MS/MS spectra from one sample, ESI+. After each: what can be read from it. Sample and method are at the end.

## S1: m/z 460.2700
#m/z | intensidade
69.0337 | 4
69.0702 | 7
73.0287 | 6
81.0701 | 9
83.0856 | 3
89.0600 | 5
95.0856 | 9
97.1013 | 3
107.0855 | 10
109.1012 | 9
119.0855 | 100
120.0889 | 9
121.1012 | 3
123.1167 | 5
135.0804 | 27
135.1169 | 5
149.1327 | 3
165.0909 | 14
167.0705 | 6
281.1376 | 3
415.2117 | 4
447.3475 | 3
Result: Best ion formula, uncertain: C27H34N5O2+. A better scan would help confirm this. tR 5.8 min.
Peak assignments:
69.0337 = C4H5O+
69.0702 = C5H9+
73.0287 = C3H5O2+
81.0701 = C6H9+
95.0856 = C7H11+
107.0855 = C8H11+
109.1012 = C8H13+
119.0855 = C9H11+
123.1167 = C9H15+
135.0804 = C9H11O+
135.1169 = C10H15+
165.0909 = C10H13O2+

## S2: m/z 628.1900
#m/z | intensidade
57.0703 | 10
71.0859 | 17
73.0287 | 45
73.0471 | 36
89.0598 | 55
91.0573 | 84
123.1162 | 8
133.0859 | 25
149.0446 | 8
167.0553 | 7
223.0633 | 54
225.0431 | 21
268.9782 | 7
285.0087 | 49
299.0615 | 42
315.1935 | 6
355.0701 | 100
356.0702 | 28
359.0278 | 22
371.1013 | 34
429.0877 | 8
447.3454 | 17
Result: Likely siloxane background ion. tR 5.8 min.

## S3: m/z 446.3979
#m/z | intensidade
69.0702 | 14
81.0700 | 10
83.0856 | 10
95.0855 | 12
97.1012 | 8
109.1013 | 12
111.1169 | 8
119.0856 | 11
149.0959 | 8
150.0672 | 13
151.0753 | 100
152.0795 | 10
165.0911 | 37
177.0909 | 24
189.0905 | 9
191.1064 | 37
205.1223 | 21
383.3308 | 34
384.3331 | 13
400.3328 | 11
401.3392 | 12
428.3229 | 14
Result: Best ion formula, uncertain: C29H52NO2+. This ion alone may not settle the call. tR 5.8 min.
Peak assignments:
69.0702 = C5H9+
81.0700 = C6H9+
83.0856 = C6H11+
95.0855 = C7H11+
97.1012 = C7H13+
109.1013 = C8H13+
111.1169 = C8H15+
119.0856 = C9H11+
149.0959 = C10H13O+
150.0672 = C9H10O2+•
151.0753 = C9H11O2+
165.0911 = C10H13O2+
177.0909 = C11H13O2+
189.0905 = C12H13O2+
191.1064 = C12H15O2+
205.1223 = C13H17O2+
383.3308 = C27H43O+
400.3328 = C27H44O2+•
401.3392 = C27H45O2+

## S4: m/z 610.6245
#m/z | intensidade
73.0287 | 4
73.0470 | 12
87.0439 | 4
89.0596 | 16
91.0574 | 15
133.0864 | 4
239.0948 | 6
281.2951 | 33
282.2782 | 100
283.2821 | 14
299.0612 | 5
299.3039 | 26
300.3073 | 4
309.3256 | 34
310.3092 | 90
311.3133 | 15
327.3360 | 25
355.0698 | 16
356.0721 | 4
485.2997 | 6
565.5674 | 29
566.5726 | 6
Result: Best ion formula, uncertain: C38H80N3O2+. This ion alone may not settle the call. tR 5.9 min.
Peak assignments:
87.0439 = C4H7O2+
281.2951 = C18H37N2+
282.2782 = C18H36NO+
299.3039 = C18H39N2O+
309.3256 = C20H41N2+
310.3092 = C20H40NO+
327.3360 = C20H43N2O+
565.5674 = C36H73N2O2+

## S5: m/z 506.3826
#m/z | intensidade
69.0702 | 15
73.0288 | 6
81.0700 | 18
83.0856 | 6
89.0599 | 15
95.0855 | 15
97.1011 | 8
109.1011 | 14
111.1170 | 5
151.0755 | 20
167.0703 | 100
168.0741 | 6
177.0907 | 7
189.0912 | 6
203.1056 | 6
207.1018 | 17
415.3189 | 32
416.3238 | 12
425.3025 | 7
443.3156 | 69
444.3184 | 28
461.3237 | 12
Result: Best ion formula, uncertain: C30H52NO5+. tR 5.9 min.
Peak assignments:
69.0702 = C5H9+
73.0288 = C3H5O2+
81.0700 = C6H9+
83.0856 = C6H11+
95.0855 = C7H11+
97.1011 = C7H13+
109.1011 = C8H13+
111.1170 = C8H15+
151.0755 = C9H11O2+
167.0703 = C9H11O3+
177.0907 = C11H13O2+
189.0912 = C12H13O2+
203.1056 = C13H15O2+
207.1018 = C12H15O3+
415.3189 = C27H43O3+
425.3025 = C28H41O3+
443.3156 = C28H43O4+
461.3237 = C28H45O5+

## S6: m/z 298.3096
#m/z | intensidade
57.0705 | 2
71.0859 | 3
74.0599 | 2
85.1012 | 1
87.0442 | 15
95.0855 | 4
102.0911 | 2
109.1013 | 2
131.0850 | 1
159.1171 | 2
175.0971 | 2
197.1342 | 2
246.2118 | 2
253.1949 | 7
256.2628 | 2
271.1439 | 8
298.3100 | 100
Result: Likely formula C19H39NO ([M+H]+, ion C19H40NO+). tR 5.9 min.

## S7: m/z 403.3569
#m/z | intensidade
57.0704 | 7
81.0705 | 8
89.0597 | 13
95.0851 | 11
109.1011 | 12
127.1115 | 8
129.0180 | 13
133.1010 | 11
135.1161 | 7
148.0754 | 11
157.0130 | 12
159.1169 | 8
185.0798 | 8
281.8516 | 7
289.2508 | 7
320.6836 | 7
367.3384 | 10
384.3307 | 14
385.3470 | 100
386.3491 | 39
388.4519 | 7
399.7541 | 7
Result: Best ion formula, uncertain: C27H47O2+. tR 5.9 min.
Peak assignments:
57.0704 = C4H9+
81.0705 = C6H9+
95.0851 = C7H11+
109.1011 = C8H13+
127.1115 = C8H15O+
135.1161 = C10H15+
159.1169 = C12H15+
289.2508 = C20H33O+
385.3470 = C27H45O+
Structure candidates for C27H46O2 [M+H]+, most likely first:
7alpha-Hydroxycholesterol, CC(C)CCCC(C)C1CCC2C3C(O)C=C4CC(O)CCC4(C)C3CCC12C 0.27
CC(C)CCCC(C)C1CCC2(O)C3CC=C4CC(O)CCC4(C)C3CCC12C 0.13
5Alpha-Cholestan-3Beta-Ol-6-One, CC(C)CCCC(C)C1CCC2C3CC(=O)C4CC(O)CCC4(C)C3CCC12C 0.08
CCCCCCCCC1CCC2C3CC(=O)C4CC(O)CCC4(C)C3CCC12C 0.05
5a-hydroxy-6-ketocholestane, CC(C)CCCC(C)C1CCC2C3CC(=O)C4(O)CCCCC4(C)C3CCC12C 0.03
not listed 0.44

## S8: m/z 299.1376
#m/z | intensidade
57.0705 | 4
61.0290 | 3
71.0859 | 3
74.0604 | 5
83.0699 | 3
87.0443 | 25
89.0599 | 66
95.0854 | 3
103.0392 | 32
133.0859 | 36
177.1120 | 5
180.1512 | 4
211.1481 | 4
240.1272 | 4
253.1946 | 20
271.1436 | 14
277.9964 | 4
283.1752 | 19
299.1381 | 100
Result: Likely formula C17H18N2O3 ([M+H]+, ion C17H19N2O3+). A better scan would help confirm this. tR 5.9 min.
Peak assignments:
57.0705 = C4H9+
61.0290 = C2H5O2+
71.0859 = C5H11+
74.0604 = C3H8NO+
87.0443 = C4H7O2+
95.0854 = C7H11+
103.0392 = C4H7O3+
211.1481 = C16H19+
271.1436 = C16H19N2O2+
299.1381 = C17H19N2O3+ (precursor)

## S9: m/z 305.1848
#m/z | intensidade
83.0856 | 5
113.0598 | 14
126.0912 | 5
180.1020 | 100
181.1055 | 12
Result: Ranked ion formulas (unconfirmed): C17H25N2O3+, score 0.58. The first would be C17H24N2O3 as [M+H]+. If C17H25N2O3+: assigned ions: 180.1020 C10H14NO2+, 126.0912 C7H12NO+, 113.0598 C6H9O2+, 83.0856 C6H11+. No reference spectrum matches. tR 5.9 min.

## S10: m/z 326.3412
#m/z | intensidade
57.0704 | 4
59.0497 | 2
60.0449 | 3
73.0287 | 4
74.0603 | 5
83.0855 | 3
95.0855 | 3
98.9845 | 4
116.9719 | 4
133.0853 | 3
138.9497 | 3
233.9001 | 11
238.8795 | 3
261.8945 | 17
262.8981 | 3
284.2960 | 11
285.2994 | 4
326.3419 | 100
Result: Ion formula C21H44NO+; adduct and structure open. A better scan would help confirm this. tR 5.9 min.

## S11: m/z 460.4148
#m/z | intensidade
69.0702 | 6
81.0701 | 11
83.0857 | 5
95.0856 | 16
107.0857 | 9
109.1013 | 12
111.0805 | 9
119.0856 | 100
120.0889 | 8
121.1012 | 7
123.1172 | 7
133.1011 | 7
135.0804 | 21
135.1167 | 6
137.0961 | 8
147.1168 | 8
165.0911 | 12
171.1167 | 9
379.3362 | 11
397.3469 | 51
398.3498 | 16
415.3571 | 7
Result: Likely formula C30H50O2 ([M+NH4]+, ion C30H54NO2+). tR 5.9 min.
Peak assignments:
69.0702 = C5H9+
81.0701 = C6H9+
83.0857 = C6H11+
95.0856 = C7H11+
107.0857 = C8H11+
109.1013 = C8H13+
111.0805 = C7H11O+
119.0856 = C9H11+
123.1172 = C9H15+
135.0804 = C9H11O+
135.1167 = C10H15+
137.0961 = C9H13O+
147.1168 = C11H15+
165.0911 = C10H13O2+
171.1167 = C13H15+
379.3362 = C28H43+
397.3469 = C28H45O+
415.3571 = C28H47O2+

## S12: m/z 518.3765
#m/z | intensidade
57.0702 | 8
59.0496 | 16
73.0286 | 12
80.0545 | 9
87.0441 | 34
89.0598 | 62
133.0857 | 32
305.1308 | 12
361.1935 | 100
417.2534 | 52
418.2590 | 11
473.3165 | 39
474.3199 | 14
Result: Fragments with one fitting formula: 89.0598 C4H9O2+, 87.0441 C4H7O2+, 73.0286 C3H5O2+, 59.0496 C3H7O+, 57.0702 C4H9+. No confident formula. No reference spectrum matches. tR 6.0 min.

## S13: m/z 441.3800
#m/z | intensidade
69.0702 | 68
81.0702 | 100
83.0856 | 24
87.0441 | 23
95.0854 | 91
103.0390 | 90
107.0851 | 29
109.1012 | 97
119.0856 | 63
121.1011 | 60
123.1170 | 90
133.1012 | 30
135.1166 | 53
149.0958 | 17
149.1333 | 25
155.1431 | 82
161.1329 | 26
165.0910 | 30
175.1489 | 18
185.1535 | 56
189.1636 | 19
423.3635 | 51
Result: Fragments with one fitting formula: 161.1329 C12H17+, 149.1333 C11H17+, 135.1166 C10H15+, 123.1170 C9H15+, 119.0856 C9H11+, 109.1012 C8H13+, 107.0851 C8H11+, 103.0390 C4H7O3+, 95.0854 C7H11+, 87.0441 C4H7O2+, 83.0856 C6H11+, 81.0702 C6H9+, 69.0702 C5H9+. Ranked ion formulas (unconfirmed): C24H49N4O3+, score 0.26. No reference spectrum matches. tR 6.0 min.

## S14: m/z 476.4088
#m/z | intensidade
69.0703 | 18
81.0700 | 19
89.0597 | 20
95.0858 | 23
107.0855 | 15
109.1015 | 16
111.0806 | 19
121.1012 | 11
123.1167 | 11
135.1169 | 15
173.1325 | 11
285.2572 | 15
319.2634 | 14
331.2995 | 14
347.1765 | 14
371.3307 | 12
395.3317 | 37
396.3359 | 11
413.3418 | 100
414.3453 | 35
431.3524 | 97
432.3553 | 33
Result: Best ion formula, uncertain: C30H54NO3+. tR 6.0 min.
Peak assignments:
69.0703 = C5H9+
81.0700 = C6H9+
95.0858 = C7H11+
107.0855 = C8H11+
109.1015 = C8H13+
111.0806 = C7H11O+
123.1167 = C9H15+
135.1169 = C10H15+
173.1325 = C13H17+
285.2572 = C21H33+
319.2634 = C21H35O2+
331.2995 = C23H39O+
371.3307 = C26H43O+
395.3317 = C28H43O+
413.3418 = C28H45O2+
431.3524 = C28H47O3+

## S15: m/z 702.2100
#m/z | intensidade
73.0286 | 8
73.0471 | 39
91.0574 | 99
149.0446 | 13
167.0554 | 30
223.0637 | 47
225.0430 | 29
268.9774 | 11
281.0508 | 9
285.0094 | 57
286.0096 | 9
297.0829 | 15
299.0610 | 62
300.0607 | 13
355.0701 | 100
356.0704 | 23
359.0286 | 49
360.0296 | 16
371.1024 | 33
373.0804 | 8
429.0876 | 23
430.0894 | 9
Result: Likely siloxane background ion. tR 6.0 min.

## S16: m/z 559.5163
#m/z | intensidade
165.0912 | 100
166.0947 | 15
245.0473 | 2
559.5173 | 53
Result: Tentatively N-[2-(hexadecanoylamino)ethyl]hexadecanamide, CCCCCCCCCCCCCCCC(=O)NCCNC(=O)CCCCCCCCCCCCCCC or a related isomer (C34H68N2O2, [M+Na]+). Likely class: Fatty Acyls. This ion alone may not settle the call. tR 6.0 min.
Peak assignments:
165.0912 = C10H13O2+
559.5173 = C34H68N2NaO2+ (precursor)

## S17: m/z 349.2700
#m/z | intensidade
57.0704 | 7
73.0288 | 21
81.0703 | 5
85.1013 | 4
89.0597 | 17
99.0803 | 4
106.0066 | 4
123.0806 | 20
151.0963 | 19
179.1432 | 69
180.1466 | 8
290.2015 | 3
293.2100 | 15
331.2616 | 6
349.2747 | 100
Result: Fragments with one fitting formula: 123.0806 C8H11O+, 89.0597 C4H9O2+, 85.1013 C6H13+, 81.0703 C6H9+, 73.0288 C3H5O2+, 57.0704 C4H9+. Ranked ion formulas (unconfirmed): C17H37N2O5+, score 0.21. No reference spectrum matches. tR 6.0 min.

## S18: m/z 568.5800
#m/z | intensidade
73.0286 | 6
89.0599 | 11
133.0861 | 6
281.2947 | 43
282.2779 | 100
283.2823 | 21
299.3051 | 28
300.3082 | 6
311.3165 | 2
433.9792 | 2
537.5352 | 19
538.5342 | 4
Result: Tentatively N-[2-(hexadecanoylamino)ethyl]heptadecanamide, CCCCCCCCCCCCCCCCC(=O)NCCNC(=O)CCCCCCCCCCCCCCC or a related isomer (C35H70N2O2, [M+NH4]+). tR 6.0 min.
Peak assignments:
73.0286 = C3H5O2+
281.2947 = C18H37N2+
282.2779 = C18H36NO+
299.3051 = C18H39N2O+
537.5352 = C34H69N2O2+
Structure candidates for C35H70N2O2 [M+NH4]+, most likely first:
N-[2-(hexadecanoylamino)ethyl]heptadecanamide, CCCCCCCCCCCCCCCCC(=O)NCCNC(=O)CCCCCCCCCCCCCCC 0.60
not listed 0.40

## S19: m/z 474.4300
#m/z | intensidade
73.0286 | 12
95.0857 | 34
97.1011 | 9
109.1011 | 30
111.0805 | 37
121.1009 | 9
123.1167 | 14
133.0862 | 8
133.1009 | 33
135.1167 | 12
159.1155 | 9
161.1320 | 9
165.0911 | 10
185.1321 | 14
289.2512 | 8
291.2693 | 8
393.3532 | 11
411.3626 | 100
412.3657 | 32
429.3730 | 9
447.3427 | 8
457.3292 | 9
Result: Likely formula C31H52O2 ([M+NH4]+, ion C31H56NO2+). tR 6.0 min.
Peak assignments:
73.0286 = C3H5O2+
95.0857 = C7H11+
97.1011 = C7H13+
109.1011 = C8H13+
111.0805 = C7H11O+
123.1167 = C9H15+
135.1167 = C10H15+
161.1320 = C12H17+
165.0911 = C10H13O2+
185.1321 = C14H17+
289.2512 = C20H33O+
291.2693 = C20H35O+
393.3532 = C29H45+
411.3626 = C29H47O+
429.3730 = C29H49O2+

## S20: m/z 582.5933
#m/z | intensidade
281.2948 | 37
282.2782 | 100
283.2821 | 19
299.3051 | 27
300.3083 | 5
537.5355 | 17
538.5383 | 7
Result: [M+NH4]+ of C36H72N2O2; probably N-[2-(hexadecanoylamino)ethyl]octadecanamide, CCCCCCCCCCCCCCCCCC(=O)NCCNC(=O)CCCCCCCCCCCCCCC or a near isomer. tR 6.1 min.
Peak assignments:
281.2948 = C18H37N2+
282.2782 = C18H36NO+
299.3051 = C18H39N2O+
537.5355 = C34H69N2O2+
Structure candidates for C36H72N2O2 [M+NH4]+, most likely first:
N-[2-(hexadecanoylamino)ethyl]octadecanamide, CCCCCCCCCCCCCCCCCC(=O)NCCNC(=O)CCCCCCCCCCCCCCC 0.72
not listed 0.28

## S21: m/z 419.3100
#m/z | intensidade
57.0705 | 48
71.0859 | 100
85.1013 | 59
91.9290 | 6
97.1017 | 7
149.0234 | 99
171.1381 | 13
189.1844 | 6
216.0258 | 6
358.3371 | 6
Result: Fragments with one fitting formula: 97.1017 C7H13+, 85.1013 C6H13+, 71.0859 C5H11+, 57.0705 C4H9+. No confident formula. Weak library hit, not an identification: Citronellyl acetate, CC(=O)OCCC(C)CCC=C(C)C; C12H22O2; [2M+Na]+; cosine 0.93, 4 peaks. tR 6.1 min.

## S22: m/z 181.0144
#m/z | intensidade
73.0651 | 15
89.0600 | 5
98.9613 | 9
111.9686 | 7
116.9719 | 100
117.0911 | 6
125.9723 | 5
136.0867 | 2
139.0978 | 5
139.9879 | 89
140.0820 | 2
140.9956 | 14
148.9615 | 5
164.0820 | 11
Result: Likely inorganic or metal-containing ion. tR 6.1 min.

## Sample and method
Organism: Rattus norvegicus
Instrument: Q Exactive
Study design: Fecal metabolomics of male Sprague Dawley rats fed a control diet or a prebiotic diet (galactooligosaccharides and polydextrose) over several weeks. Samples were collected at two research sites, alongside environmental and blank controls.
Material: feces
Title: ONR RatStudy
Tags: Sleep Deprivation
